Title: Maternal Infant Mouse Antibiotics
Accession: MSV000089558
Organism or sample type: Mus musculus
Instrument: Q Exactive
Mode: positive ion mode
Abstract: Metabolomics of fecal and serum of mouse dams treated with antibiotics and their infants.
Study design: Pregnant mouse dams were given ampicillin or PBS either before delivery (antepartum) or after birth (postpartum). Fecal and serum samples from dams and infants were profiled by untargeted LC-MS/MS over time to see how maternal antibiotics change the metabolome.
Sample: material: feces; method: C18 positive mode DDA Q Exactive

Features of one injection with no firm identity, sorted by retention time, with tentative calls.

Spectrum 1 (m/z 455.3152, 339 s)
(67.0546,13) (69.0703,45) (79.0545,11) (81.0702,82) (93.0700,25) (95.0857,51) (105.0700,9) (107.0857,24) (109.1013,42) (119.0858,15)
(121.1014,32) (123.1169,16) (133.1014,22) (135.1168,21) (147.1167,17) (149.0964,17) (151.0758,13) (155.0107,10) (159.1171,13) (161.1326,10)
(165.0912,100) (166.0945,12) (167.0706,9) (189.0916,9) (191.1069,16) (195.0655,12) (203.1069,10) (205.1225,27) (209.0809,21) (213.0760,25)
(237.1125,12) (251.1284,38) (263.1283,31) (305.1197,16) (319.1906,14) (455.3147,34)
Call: [M+H]+ of C29H42O4; a weak lead is 13'-carboxy-alpha-tocotrienol, CC(=CCCC(C)=CCCC1(C)CCc2c(C)c(O)c(C)c(C)c2O1)CCC=C(C)C(=O)O or something close to it. Class: Prenol lipids. Confidence 0.51.
Peak formulas, by exact mass: 67.0546 C5H7+; 69.0703 C5H9+; 79.0545 C6H7+; 81.0702 C6H9+; 93.0700 C7H9+; 95.0857 C7H11+; 105.0700 C8H9+; 107.0857 C8H11+; 109.1013 C8H13+; 119.0858 C9H11+; 123.1169 C9H15+; 133.1014 C10H13+; 135.1168 C10H15+; 147.1167 C11H15+; 149.0964 C10H13O+; 151.0758 C9H11O2+; 159.1171 C12H15+; 161.1326 C12H17+; 165.0912 C10H13O2+; 167.0706 C9H11O3+; 189.0916 C12H13O2+; 191.1069 C12H15O2+; 195.0655 C10H11O4+; 203.1069 C13H15O2+; 205.1225 C13H17O2+; 209.0809 C11H13O4+; 237.1125 C13H17O4+; 251.1284 C14H19O4+; 263.1283 C15H19O4+ (C14H24 lost); 319.1906 C19H27O4+ (C10H16 lost); 455.3147 C29H43O4+ precursor
Candidates for C29H42O4 [M+H]+, with the chance of each: 13'-carboxy-alpha-tocotrienol, CC(=CCCC(C)=CCCC1(C)CCc2c(C)c(O)c(C)c(C)c2O1)CCC=C(C)C(=O)O, p=0.33; CC(=CCCC1(C)CCc2cc(O)c(C)c(C)c2O1)CCC=C(C)CC(C)C=C(C)C(=O)O, p=0.07; something else, p=0.60

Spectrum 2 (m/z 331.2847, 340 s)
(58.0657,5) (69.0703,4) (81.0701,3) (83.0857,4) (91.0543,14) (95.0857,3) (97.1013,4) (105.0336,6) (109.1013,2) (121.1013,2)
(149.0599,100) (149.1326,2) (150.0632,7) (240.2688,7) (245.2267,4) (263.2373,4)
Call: Ion formula probably C19H39O4+.

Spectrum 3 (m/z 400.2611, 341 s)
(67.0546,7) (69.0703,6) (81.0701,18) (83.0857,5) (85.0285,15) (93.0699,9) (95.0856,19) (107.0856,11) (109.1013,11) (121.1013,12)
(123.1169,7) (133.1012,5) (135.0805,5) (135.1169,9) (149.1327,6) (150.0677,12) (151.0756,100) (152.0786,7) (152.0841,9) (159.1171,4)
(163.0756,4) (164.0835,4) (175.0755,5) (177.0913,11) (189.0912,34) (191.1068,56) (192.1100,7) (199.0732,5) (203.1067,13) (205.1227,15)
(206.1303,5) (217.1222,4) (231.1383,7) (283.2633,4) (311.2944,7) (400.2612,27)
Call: Formula candidates: C21H39NO4P+ (93% of fragment height). Assuming C21H39NO4P+: assigned ions: 159.1171 C12H15+, 149.1327 C11H17+, 135.1169 C10H15+, 135.0805 C9H11O+, 133.1012 C10H13+, 123.1169 C9H15+, 109.1013 C8H13+, 107.0856 C8H11+, 95.0856 C7H11+, 93.0699 C7H9+, 83.0857 C6H11+, 81.0701 C6H9+, 69.0703 C5H9+, 67.0546 C5H7+. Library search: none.

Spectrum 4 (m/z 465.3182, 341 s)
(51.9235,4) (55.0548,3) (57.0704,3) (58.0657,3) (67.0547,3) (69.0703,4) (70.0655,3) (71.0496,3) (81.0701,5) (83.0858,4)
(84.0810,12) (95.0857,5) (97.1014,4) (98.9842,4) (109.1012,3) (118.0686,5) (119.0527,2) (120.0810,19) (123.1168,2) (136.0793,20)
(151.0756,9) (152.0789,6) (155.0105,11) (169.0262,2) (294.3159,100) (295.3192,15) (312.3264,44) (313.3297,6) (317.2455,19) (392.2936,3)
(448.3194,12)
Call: Low-mass fragments fit 151.0756 C9H11O2+, 120.0810 C8H10N+, 84.0810 C5H10N+. Often a marker: 120.0810 (phenylalanine immonium); isomers are possible. Formula candidates: C22H45N2O8+ (59% of fragment height). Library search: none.

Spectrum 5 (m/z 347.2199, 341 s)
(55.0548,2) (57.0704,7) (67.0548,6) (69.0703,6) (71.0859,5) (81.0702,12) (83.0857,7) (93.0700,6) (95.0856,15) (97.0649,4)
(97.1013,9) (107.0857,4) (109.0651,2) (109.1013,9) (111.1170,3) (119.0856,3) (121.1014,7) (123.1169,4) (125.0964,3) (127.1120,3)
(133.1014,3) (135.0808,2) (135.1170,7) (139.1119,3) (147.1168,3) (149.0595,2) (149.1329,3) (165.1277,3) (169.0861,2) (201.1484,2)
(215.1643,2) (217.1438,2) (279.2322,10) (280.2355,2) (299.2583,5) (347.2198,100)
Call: Ion formula probably C19H32NaO4+. Confidence 0.54.
Peak formulas, by exact mass: 55.0548 C4H7+; 57.0704 C4H9+; 67.0548 C5H7+; 69.0703 C5H9+; 71.0859 C5H11+; 81.0702 C6H9+; 83.0857 C6H11+; 93.0700 C7H9+; 95.0856 C7H11+; 97.0649 C6H9O+; 97.1013 C7H13+; 107.0857 C8H11+; 109.0651 C7H9O+; 109.1013 C8H13+; 111.1170 C8H15+; 119.0856 C9H11+; 123.1169 C9H15+; 125.0964 C8H13O+; 127.1120 C8H15O+; 133.1014 C10H13+; 135.0808 C9H11O+; 135.1170 C10H15+; 139.1119 C9H15O+; 147.1168 C11H15+; 149.0595 C9H9O2+ (C10H23NaO2 lost); 149.1329 C11H17+ (C8H15NaO4 lost); 165.1277 C11H17O+ (C8H15NaO3 lost); 169.0861 C9H13O3+ (C10H19NaO lost); 201.1484 C11H21O3+ (C8H11NaO lost); 215.1643 C12H23O3+ (C7H9NaO lost); 217.1438 C11H21O4+ (C8H11Na lost); 279.2322 C18H31O2+ (CHNaO2 lost); 347.2198 C19H32NaO4+ precursor

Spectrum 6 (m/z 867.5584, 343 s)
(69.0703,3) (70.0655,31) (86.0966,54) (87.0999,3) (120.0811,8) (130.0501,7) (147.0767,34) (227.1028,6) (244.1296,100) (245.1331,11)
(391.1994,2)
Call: Low-mass fragments fit 147.0767 C5H11N2O3+, 130.0501 C5H8NO3+, 120.0811 C8H10N+, 86.0966 C5H12N+, 70.0655 C4H8N+. Often a marker: 86.0966 (leucine or isoleucine immonium), 70.0655 (proline immonium); isomers are possible. No formula scored well. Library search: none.

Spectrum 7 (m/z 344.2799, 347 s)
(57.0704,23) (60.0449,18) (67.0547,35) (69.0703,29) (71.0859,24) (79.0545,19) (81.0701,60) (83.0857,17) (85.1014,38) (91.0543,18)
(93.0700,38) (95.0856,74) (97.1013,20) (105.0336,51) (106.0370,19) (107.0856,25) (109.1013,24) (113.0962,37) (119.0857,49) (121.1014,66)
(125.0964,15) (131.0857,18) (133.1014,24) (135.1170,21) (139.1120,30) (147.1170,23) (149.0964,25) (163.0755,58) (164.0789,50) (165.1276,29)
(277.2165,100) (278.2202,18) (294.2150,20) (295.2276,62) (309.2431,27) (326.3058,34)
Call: Ion formula probably C19H38NO4+. Confidence 0.80.
Peak formulas, by exact mass: 57.0704 C4H9+; 60.0449 C2H6NO+; 67.0547 C5H7+; 69.0703 C5H9+; 71.0859 C5H11+; 79.0545 C6H7+; 81.0701 C6H9+; 83.0857 C6H11+; 85.1014 C6H13+; 91.0543 C7H7+; 93.0700 C7H9+; 95.0856 C7H11+; 97.1013 C7H13+; 105.0336 C7H5O+; 107.0856 C8H11+; 109.1013 C8H13+; 113.0962 C7H13O+; 119.0857 C9H11+; 125.0964 C8H13O+; 131.0857 C10H11+; 133.1014 C10H13+; 135.1170 C10H15+; 139.1120 C9H15O+; 147.1170 C11H15+ (C8H23NO4 lost); 149.0964 C10H13O+ (C9H25NO3 lost); 163.0755 C10H11O2+ (C9H27NO2 lost); 165.1276 C11H17O+ (C8H21NO3 lost); 277.2165 C18H29O2+ (CH9NO2 lost); 295.2276 C18H31O3+ (CH7NO lost); 309.2431 C19H33O3+ (H2O + NH3 lost)

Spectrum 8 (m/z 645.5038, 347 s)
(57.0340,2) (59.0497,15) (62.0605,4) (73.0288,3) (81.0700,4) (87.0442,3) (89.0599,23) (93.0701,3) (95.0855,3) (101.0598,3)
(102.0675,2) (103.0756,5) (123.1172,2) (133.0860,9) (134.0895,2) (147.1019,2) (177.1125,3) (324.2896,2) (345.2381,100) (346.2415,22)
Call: Low-mass fragments fit 133.0860 C6H13O3+, 89.0599 C4H9O2+, 59.0497 C3H7O+. Often a marker: 89.0599 (polyethylene glycol unit); isomers are possible. Formula candidates: C35H69N2O8+ (97% of fragment height). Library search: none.

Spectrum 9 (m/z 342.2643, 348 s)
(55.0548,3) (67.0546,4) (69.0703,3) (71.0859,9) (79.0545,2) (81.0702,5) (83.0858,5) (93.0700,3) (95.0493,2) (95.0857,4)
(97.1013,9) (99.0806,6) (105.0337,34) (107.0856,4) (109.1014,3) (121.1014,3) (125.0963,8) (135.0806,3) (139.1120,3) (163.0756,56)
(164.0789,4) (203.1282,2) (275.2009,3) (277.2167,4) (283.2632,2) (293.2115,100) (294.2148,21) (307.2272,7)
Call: Tentatively the lipid FA 19:3;O2 (C19H32O4, [M+NH4]+). Confidence 0.52.
Peak formulas, by exact mass: 71.0859 C5H11+; 81.0702 C6H9+; 83.0858 C6H11+; 95.0857 C7H11+; 97.1013 C7H13+; 99.0806 C6H11O+; 105.0337 C7H5O+; 107.0856 C8H11+; 125.0963 C8H13O+; 163.0756 C10H11O2+ (C9H25NO2 lost); 293.2115 C18H29O3+ (CH7NO lost); 307.2272 C19H31O3+ (H2O + NH3 lost)

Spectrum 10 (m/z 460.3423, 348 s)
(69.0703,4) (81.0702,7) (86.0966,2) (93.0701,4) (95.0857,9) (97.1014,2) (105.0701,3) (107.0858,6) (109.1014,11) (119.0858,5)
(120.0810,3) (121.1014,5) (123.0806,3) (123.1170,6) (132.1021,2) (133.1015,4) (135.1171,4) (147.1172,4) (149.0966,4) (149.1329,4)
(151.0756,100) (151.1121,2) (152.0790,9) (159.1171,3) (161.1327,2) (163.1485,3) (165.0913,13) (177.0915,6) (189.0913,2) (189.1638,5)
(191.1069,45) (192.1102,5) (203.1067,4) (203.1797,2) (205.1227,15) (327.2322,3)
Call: [M+NH4]+ of C28H42O4; a weak lead is COc1cc(C)c2c(c1)CCC(C)(CCC=C(C)CCC=C(C)CCCC(C)C(=O)O)O2 or something close to it. Class: Prenol lipids. Confidence 0.51.
Peak formulas, by exact mass: 81.0702 C6H9+; 95.0857 C7H11+; 107.0858 C8H11+; 109.1014 C8H13+; 119.0858 C9H11+; 123.1170 C9H15+; 149.1329 C11H17+; 151.0756 C9H11O2+; 165.0913 C10H13O2+; 177.0915 C11H13O2+; 189.1638 C14H21+; 191.1069 C12H15O2+; 205.1227 C13H17O2+

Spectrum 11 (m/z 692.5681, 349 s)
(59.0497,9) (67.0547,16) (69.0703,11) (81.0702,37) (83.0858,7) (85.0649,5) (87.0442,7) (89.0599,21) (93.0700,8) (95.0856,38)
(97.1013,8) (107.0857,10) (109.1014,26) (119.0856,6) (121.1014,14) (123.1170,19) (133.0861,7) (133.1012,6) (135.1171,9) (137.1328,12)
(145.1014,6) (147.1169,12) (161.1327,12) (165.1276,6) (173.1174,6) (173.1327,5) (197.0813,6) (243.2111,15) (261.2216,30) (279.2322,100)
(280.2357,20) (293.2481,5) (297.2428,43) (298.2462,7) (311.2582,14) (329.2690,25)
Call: Ion formula probably C38H78NO9+. Confidence 0.50.
Peak formulas, by exact mass: 59.0497 C3H7O+; 67.0547 C5H7+; 69.0703 C5H9+; 81.0702 C6H9+; 83.0858 C6H11+; 85.0649 C5H9O+; 87.0442 C4H7O2+; 93.0700 C7H9+; 95.0856 C7H11+; 97.1013 C7H13+; 107.0857 C8H11+; 109.1014 C8H13+; 119.0856 C9H11+; 123.1170 C9H15+; 133.1012 C10H13+; 135.1171 C10H15+; 137.1328 C10H17+; 145.1014 C11H13+; 147.1169 C11H15+; 161.1327 C12H17+; 165.1276 C11H17O+; 173.1174 C9H17O3+; 173.1327 C13H17+; 197.0813 C10H13O4+; 243.2111 C18H27+; 261.2216 C18H29O+; 279.2322 C18H31O2+; 293.2481 C19H33O2+; 297.2428 C18H33O3+; 311.2582 C19H35O3+; 329.2690 C19H37O4+

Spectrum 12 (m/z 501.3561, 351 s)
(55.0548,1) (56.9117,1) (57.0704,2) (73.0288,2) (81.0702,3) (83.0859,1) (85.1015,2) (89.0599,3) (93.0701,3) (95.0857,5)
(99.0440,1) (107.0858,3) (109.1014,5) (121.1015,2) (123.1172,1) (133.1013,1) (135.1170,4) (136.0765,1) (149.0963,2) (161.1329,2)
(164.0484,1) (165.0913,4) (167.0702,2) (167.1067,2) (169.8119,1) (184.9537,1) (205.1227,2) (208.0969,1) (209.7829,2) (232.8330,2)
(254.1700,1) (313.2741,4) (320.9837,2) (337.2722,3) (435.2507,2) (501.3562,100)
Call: Ion formula probably C31H49O5+. This scan alone may not settle the call. Confidence 0.77.
Peak formulas, by exact mass: 55.0548 C4H7+; 57.0704 C4H9+; 73.0288 C3H5O2+; 81.0702 C6H9+; 83.0859 C6H11+; 85.1015 C6H13+; 93.0701 C7H9+; 95.0857 C7H11+; 99.0440 C5H7O2+; 107.0858 C8H11+; 109.1014 C8H13+; 123.1172 C9H15+; 133.1013 C10H13+; 135.1170 C10H15+; 149.0963 C10H13O+; 161.1329 C12H17+; 165.0913 C10H13O2+; 167.0702 C9H11O3+; 167.1067 C10H15O2+; 205.1227 C13H17O2+; 313.2741 C19H37O3+ (C12H12O2 lost); 501.3562 C31H49O5+ precursor

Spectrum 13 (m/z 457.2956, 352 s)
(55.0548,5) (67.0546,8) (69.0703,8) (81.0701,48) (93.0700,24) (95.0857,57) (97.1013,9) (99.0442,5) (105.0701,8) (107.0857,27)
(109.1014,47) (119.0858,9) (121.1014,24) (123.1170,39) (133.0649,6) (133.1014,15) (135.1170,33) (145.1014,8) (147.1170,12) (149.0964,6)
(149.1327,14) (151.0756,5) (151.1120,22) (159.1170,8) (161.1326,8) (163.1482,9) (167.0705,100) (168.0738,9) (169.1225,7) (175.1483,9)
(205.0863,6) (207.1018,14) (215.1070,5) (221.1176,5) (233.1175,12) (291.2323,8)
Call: Ion formula probably C28H41O5+. Confidence 0.78.
Peak formulas, by exact mass: 55.0548 C4H7+; 67.0546 C5H7+; 69.0703 C5H9+; 81.0701 C6H9+; 93.0700 C7H9+; 95.0857 C7H11+; 97.1013 C7H13+; 99.0442 C5H7O2+; 105.0701 C8H9+; 107.0857 C8H11+; 109.1014 C8H13+; 119.0858 C9H11+; 123.1170 C9H15+; 133.0649 C9H9O+; 133.1014 C10H13+; 135.1170 C10H15+; 145.1014 C11H13+; 147.1170 C11H15+; 149.0964 C10H13O+; 149.1327 C11H17+; 151.0756 C9H11O2+; 151.1120 C10H15O+; 159.1170 C12H15+; 161.1326 C12H17+; 163.1482 C12H19+; 167.0705 C9H11O3+; 169.1225 C10H17O2+; 175.1483 C13H19+; 205.0863 C12H13O3+; 207.1018 C12H15O3+; 215.1070 C14H15O2+; 221.1176 C13H17O3+; 233.1175 C14H17O3+; 291.2323 C19H31O2+ (C9H10O3 lost)

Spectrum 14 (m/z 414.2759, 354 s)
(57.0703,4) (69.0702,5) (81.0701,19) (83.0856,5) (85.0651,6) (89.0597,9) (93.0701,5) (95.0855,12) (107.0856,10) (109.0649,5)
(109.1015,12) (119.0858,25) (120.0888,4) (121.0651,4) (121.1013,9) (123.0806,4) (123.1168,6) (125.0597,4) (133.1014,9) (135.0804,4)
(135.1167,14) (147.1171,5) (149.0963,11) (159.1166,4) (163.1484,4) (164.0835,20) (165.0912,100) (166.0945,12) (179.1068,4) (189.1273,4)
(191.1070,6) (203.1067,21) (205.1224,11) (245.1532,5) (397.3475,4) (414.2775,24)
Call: Low-mass fragments fit 165.0912 C10H13O2+, 149.0963 C10H13O+, 147.1171 C11H15+, 135.1167 C10H15+, 133.1014 C10H13+, 123.1168 C9H15+, 119.0858 C9H11+, 109.1015 C8H13+, 109.0649 C7H9O+, 107.0856 C8H11+, 95.0855 C7H11+, 89.0597 C4H9O2+, 85.0651 C5H9O+, 83.0856 C6H11+, 81.0701 C6H9+, 69.0702 C5H9+. No formula scored well. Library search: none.

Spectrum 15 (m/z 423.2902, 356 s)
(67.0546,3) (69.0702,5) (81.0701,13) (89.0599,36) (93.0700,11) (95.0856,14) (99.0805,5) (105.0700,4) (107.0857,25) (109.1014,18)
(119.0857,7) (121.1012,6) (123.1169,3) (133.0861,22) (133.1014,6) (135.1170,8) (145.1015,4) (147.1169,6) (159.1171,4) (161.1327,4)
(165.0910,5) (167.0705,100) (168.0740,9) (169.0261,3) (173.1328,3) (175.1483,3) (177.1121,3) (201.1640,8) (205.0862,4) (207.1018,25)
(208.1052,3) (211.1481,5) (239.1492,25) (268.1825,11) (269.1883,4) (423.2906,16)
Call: Ion formula probably C28H39O3+. Confidence 0.59.
Peak formulas, by exact mass: 69.0702 C5H9+; 81.0701 C6H9+; 93.0700 C7H9+; 95.0856 C7H11+; 99.0805 C6H11O+; 105.0700 C8H9+; 107.0857 C8H11+; 109.1014 C8H13+; 119.0857 C9H11+; 133.1014 C10H13+; 135.1170 C10H15+; 147.1169 C11H15+; 161.1327 C12H17+; 165.0910 C10H13O2+; 167.0705 C9H11O3+; 201.1640 C15H21+; 207.1018 C12H15O3+; 211.1481 C16H19+; 268.1825 C19H24O+•; 423.2906 C28H39O3+ precursor
